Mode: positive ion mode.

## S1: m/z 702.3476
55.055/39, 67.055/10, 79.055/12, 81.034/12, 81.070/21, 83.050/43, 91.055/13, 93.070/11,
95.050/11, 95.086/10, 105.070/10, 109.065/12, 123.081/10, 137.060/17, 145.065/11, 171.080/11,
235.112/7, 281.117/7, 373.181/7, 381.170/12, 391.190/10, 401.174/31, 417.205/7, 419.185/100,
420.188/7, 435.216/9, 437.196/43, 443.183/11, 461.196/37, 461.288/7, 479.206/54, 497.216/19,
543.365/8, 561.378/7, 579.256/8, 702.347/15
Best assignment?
Likely formula C37H48O12 ([M+NH4]+, ion C37H52NO12+). Energy setting: 27.5.
Peak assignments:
- 55.055 = C4H7+
- 67.055 = C5H7+
- 79.055 = C6H7+
- 81.034 = C5H5O+
- 81.070 = C6H9+
- 83.050 = C5H7O+
- 91.055 = C7H7+
- 93.070 = C7H9+
- 95.050 = C6H7O+
- 95.086 = C7H11+
- 105.070 = C8H9+
- 109.065 = C7H9O+
- 123.081 = C8H11O+
- 137.060 = C8H9O2+
- 145.065 = C10H9O+
- 171.080 = C12H11O+
- 235.112 = C17H15O+
- 281.117 = C18H17O3+
- 373.181 = C25H25O3+
- 381.170 = C23H25O5+
- 419.185 = C26H27O5+
- 435.216 = C27H31O5+
- 437.196 = C26H29O6+
- 479.206 = C28H31O7+
- 497.216 = C28H33O8+
- 702.347 = precursor

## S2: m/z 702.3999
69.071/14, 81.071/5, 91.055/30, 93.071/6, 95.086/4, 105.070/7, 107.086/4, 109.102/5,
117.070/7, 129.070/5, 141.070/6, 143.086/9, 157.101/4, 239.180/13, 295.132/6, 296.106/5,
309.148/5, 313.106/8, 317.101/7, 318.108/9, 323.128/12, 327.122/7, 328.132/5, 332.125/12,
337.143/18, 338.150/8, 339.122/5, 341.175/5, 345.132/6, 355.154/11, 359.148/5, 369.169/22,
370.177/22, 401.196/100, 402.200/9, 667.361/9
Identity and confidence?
Likely formula C42H52O8 ([M+NH4]+, ion C42H56NO8+). Energy setting: 27.5.
Peak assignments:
- 69.071 = C5H9+
- 81.071 = C6H9+
- 91.055 = C7H7+
- 93.071 = C7H9+
- 95.086 = C7H11+
- 105.070 = C8H9+
- 107.086 = C8H11+
- 109.102 = C8H13+
- 117.070 = C9H9+
- 129.070 = C10H9+
- 141.070 = C11H9+
- 143.086 = C11H11+
- 157.101 = C12H13+
- 239.180 = C18H23+
- 309.148 = C20H21O3+
- 323.128 = C20H19O4+
- 327.122 = C19H19O5+
- 332.125 = C18H20O6+•
- 337.143 = C21H21O4+
- 339.122 = C20H19O5+
- 341.175 = C21H25O4+
- 355.154 = C21H23O5+
- 369.169 = C22H25O5+
- 401.196 = C23H29O6+

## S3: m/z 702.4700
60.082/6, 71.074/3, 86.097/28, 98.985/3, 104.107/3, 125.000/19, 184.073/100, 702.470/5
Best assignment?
Ion formula probably C37H69NO9P+. Energy setting: 27.5.
Peak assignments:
- 60.082 = C3H10N+
- 86.097 = C5H12N+
- 125.000 = C2H6O4P+
- 184.073 = C5H15NO4P+
- 702.470 = precursor

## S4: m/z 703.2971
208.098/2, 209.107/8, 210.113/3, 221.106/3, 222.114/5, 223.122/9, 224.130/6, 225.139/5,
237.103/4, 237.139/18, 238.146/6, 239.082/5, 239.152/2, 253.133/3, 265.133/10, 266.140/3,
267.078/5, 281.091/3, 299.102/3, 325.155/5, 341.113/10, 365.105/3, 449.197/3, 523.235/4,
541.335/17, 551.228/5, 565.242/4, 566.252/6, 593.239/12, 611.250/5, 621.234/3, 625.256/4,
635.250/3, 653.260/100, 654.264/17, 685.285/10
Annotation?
Likely formula C37H42N4O10 ([M+H]+, ion C37H43N4O10+). Energy setting: 27.5.
Chance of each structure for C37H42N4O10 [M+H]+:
- CCC1c2cc3[nH]c(c(C(=O)C(=O)OC)c4nc(cc5[nH]c(cc(n2)C1C)c(C(C)=O)c5C)C(C)(O)C4(O)CCC(=O)OC)c(C(=O)OC)c3C (0.16)
- CCC1(O)c2cc3[nH]c(c(C(=O)C(=O)OC)c4nc(cc5[nH]c(cc(n2)C1(C)O)c(C(C)=O)c5C)C(C)C4CCC(=O)OC)c(C(=O)OC)c3C (0.10)
- not listed (0.74)
Peak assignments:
- 209.107 = C14H13N2+
- 222.114 = C12H16NO3+
- 225.139 = C15H17N2+
- 237.139 = C16H17N2+
- 239.082 = C14H11N2O2+
- 265.133 = C17H17N2O+
- 267.078 = C15H11N2O3+
- 325.155 = C19H21N2O3+
- 341.113 = C18H17N2O5+
- 551.228 = C31H35O9+
- 566.252 = C30H36N3O8+
- 611.250 = C34H35N4O7+ (C3H8O3 lost)
- 625.256 = C36H37N2O8+ (CH6N2O2 lost)
- 653.260 = C36H37N4O8+ (CH6O2 lost)

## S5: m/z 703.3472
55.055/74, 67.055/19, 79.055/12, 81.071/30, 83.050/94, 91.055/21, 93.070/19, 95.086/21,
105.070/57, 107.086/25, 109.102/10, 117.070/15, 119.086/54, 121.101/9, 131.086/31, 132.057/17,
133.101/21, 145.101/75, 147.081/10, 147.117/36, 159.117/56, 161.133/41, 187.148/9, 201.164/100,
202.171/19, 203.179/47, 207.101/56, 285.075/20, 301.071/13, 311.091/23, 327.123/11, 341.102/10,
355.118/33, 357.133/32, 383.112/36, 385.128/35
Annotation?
By mass alone: 161.133 C12H17+, 159.117 C12H15+, 147.117 C11H15+, 145.101 C11H13+, 133.101 C10H13+, 131.086 C10H11+, 121.101 C9H13+, 119.086 C9H11+, 117.070 C9H9+, 109.102 C8H13+, 107.086 C8H11+, 105.070 C8H9+, 95.086 C7H11+, 93.070 C7H9+, 91.055 C7H7+. Formula: undetermined. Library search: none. Energy setting: 27.5.

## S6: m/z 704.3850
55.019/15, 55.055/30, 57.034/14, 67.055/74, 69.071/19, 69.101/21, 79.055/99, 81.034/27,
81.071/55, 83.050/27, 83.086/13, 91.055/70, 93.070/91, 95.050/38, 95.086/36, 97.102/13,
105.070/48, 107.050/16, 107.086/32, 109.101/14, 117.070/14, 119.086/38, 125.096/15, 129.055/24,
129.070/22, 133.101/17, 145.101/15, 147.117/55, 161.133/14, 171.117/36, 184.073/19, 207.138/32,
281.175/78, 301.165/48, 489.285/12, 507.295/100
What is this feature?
Likely formula C34H54O14 ([M+NH4]+, ion C34H58NO14+). Energy setting: 27.5.
Peak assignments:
- 55.019 = C3H3O+
- 55.055 = C4H7+
- 57.034 = C3H5O+
- 67.055 = C5H7+
- 69.071 = C5H9+
- 79.055 = C6H7+
- 81.034 = C5H5O+
- 81.071 = C6H9+
- 83.050 = C5H7O+
- 83.086 = C6H11+
- 91.055 = C7H7+
- 93.070 = C7H9+
- 95.050 = C6H7O+
- 95.086 = C7H11+
- 97.102 = C7H13+
- 105.070 = C8H9+
- 107.050 = C7H7O+
- 107.086 = C8H11+
- 109.101 = C8H13+
- 117.070 = C9H9+
- 119.086 = C9H11+
- 125.096 = C8H13O+
- 129.055 = C6H9O3+
- 129.070 = C10H9+
- 133.101 = C10H13+
- 145.101 = C11H13+
- 147.117 = C11H15+
- 161.133 = C12H17+
- 171.117 = C13H15+
- 184.073 = C9H12O4+•
- 207.138 = C13H19O2+
- 281.175 = C16H25O4+
- 301.165 = C15H25O6+
- 507.295 = C28H43O8+

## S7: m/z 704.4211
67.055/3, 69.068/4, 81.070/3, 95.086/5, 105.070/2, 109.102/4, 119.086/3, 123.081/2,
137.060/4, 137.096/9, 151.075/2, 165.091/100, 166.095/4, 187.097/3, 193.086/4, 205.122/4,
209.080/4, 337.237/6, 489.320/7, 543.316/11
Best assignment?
By mass alone: 137.096 C9H13O+, 95.086 C7H11+. Formula: undetermined. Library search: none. Energy setting: 27.5.

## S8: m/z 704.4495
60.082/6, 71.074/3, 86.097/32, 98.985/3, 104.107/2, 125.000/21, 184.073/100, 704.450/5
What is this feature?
A weak lead: PC 28:3;O2, C36H66NO10P, [M+H]+. Energy setting: 27.5.
Peak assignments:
- 60.082 = C3H10N+
- 86.097 = C5H12N+
- 125.000 = C2H6O4P+
- 184.073 = C5H15NO4P+
- 704.450 = precursor

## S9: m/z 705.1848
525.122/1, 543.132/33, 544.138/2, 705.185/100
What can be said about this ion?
Ion formula probably C27H38NaO20+. Energy setting: 27.5.
Peak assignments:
- 543.132 = C21H28NaO15+
- 705.185 = precursor

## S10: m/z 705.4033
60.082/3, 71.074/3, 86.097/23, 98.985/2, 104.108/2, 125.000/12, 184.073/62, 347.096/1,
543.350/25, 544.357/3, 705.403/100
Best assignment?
Losses from the precursor: C6H10O5 to 543.350. By mass alone: 86.097 C5H12N+. Formula: undetermined. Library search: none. Energy setting: 27.5.

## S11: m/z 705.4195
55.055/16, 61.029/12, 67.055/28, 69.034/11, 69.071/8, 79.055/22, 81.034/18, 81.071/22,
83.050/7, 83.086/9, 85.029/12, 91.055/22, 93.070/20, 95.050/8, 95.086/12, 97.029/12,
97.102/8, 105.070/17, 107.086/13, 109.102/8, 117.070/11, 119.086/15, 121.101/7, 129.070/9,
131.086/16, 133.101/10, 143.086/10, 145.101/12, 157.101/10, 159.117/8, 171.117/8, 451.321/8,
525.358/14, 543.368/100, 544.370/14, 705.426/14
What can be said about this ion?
Losses from the precursor: C6H10O5 to 543.368, C6H12O6 to 525.358. By mass alone: 171.117 C13H15+, 159.117 C12H15+, 157.101 C12H13+, 145.101 C11H13+, 143.086 C11H11+, 133.101 C10H13+, 131.086 C10H11+, 129.070 C10H9+, 121.101 C9H13+, 119.086 C9H11+, 117.070 C9H9+, 109.102 C8H13+, 107.086 C8H11+, 105.070 C8H9+, 97.102 C7H13+, 97.029 C5H5O2+, 95.086 C7H11+, 95.050 C6H7O+, 93.070 C7H9+, 91.055 C7H7+, 85.029 C4H5O2+. Formula: undetermined. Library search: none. Energy setting: 27.5.

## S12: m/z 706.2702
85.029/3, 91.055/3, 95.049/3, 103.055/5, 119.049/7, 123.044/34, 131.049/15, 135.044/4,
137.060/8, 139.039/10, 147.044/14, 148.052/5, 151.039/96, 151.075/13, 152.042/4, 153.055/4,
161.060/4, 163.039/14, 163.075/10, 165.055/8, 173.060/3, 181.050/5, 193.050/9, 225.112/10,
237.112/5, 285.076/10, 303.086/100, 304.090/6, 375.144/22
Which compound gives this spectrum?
Candidate ion formulas, none certain: C34H44NO15+, score 0.68. The first would be C34H40O15 as [M+NH4]+. Under C34H44NO15+: fragment formulas: 375.144 C20H23O7+, 303.086 C16H15O6+, 285.076 C16H13O5+, 237.112 C13H17O4+, 225.112 C12H17O4+, 193.050 C10H9O4+, 181.050 C9H9O4+, 165.055 C9H9O3+, 163.075 C10H11O2+, 163.039 C9H7O3+, 151.075 C9H11O2+, 151.039 C8H7O3+, 147.044 C9H7O2+, 139.039 C7H7O3+, 137.060 C8H9O2+, 131.049 C9H7O+, 123.044 C7H7O2+, 119.049 C8H7O+, 103.055 C8H7+. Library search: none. Energy setting: 27.5.

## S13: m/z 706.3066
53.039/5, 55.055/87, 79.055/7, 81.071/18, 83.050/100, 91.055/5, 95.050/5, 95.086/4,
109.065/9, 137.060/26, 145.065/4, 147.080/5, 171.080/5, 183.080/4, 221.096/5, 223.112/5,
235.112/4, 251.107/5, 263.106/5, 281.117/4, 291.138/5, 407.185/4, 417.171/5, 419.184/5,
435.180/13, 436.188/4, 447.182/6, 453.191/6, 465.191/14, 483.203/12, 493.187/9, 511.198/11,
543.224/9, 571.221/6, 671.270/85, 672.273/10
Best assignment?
Ion formula probably C35H48NO14+. Energy setting: 27.5.
Peak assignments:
- 53.039 = C4H5+
- 55.055 = C4H7+
- 79.055 = C6H7+
- 81.071 = C6H9+
- 83.050 = C5H7O+
- 91.055 = C7H7+
- 95.050 = C6H7O+
- 95.086 = C7H11+
- 109.065 = C7H9O+
- 137.060 = C8H9O2+
- 145.065 = C10H9O+
- 147.080 = C10H11O+
- 171.080 = C12H11O+
- 183.080 = C13H11O+
- 221.096 = C16H13O+
- 223.112 = C16H15O+
- 235.112 = C17H15O+
- 251.107 = C17H15O2+
- 263.106 = C18H15O2+
- 291.138 = C20H19O2+
- 407.185 = C25H27O5+
- 435.180 = C26H27O6+
- 453.191 = C26H29O7+
- 465.191 = C27H29O7+
- 483.203 = C27H31O8+
- 511.198 = C28H31O9+
- 543.224 = C29H35O10+
- 671.270 = C35H43O13+ (H2O + NH3 lost)

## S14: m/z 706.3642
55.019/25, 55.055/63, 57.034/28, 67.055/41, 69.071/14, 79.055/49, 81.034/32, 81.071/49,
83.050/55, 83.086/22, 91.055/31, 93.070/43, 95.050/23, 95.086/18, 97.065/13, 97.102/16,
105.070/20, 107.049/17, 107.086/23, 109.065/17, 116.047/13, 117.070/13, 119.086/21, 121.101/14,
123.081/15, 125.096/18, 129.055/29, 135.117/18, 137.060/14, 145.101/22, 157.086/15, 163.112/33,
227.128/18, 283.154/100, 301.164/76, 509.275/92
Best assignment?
A weak lead: MGDG 24:5;O5, C33H52O15, [M+NH4]+. Energy setting: 27.5.
Peak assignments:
- 55.019 = C3H3O+
- 55.055 = C4H7+
- 57.034 = C3H5O+
- 67.055 = C5H7+
- 69.071 = C5H9+
- 79.055 = C6H7+
- 81.034 = C5H5O+
- 81.071 = C6H9+
- 83.050 = C5H7O+
- 83.086 = C6H11+
- 91.055 = C7H7+
- 93.070 = C7H9+
- 95.050 = C6H7O+
- 95.086 = C7H11+
- 97.065 = C6H9O+
- 97.102 = C7H13+
- 105.070 = C8H9+
- 107.049 = C7H7O+
- 107.086 = C8H11+
- 109.065 = C7H9O+
- 117.070 = C9H9+
- 119.086 = C9H11+
- 121.101 = C9H13+
- 123.081 = C8H11O+
- 125.096 = C8H13O+
- 129.055 = C6H9O3+
- 135.117 = C10H15+
- 137.060 = C8H9O2+
- 145.101 = C11H13+
- 157.086 = C8H13O3+
- 163.112 = C11H15O+
- 227.128 = C12H19O4+
- 283.154 = C15H23O5+
- 301.164 = C15H25O6+
- 509.275 = C27H41O9+

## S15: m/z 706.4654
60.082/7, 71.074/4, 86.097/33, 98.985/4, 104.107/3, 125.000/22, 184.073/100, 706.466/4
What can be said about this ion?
Ion formula C36H69NO10P+; adduct and structure open. Class: Glycerophospholipids. Energy setting: 27.5.
Peak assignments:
- 60.082 = C3H10N+
- 86.097 = C5H12N+
- 125.000 = C2H6O4P+
- 184.073 = C5H15NO4P+
- 706.466 = precursor

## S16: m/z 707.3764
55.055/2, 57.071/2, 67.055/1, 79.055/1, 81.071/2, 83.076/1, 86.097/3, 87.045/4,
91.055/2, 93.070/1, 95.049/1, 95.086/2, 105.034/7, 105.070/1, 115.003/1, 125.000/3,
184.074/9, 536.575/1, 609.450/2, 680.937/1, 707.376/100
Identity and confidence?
By mass alone: 115.003 C4H3O4+, 105.070 C8H9+, 95.086 C7H11+, 95.049 C6H7O+, 93.070 C7H9+, 91.055 C7H7+, 86.097 C5H12N+. Formula: undetermined. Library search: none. Energy setting: 27.5.

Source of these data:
Species named by the depositors: Schisandra chinensis
MS platform: Q Exactive
Data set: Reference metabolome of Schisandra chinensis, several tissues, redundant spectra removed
